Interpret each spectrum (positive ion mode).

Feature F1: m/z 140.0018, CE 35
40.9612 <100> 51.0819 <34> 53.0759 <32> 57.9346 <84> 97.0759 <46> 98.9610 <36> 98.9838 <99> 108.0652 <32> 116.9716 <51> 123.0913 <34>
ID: Likely inorganic or metal-containing ion. RT = 599 s

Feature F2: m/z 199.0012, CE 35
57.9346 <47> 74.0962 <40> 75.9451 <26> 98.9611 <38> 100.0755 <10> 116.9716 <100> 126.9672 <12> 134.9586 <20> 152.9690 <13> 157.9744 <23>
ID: Likely inorganic or metal-containing ion. RT = 600 s

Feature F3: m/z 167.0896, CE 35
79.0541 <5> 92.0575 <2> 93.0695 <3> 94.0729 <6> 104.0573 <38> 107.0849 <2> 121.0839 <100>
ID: Neutral losses: CH2O2 to 121.0839. Low-mass fragments fit 79.0541 C6H7+. RT = 600 s

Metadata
Source: Homo sapiens
MS platform: Thermo Orbitrap Fusion Lumos Tribrid
Run details: method: HILIC positive mode; treatment: rapamycin (mTOR inhibitor); health: leukemia, short-term responder to CD19 CAR T therapy; material: CAR-T cells; outcome: Short term responders
Study: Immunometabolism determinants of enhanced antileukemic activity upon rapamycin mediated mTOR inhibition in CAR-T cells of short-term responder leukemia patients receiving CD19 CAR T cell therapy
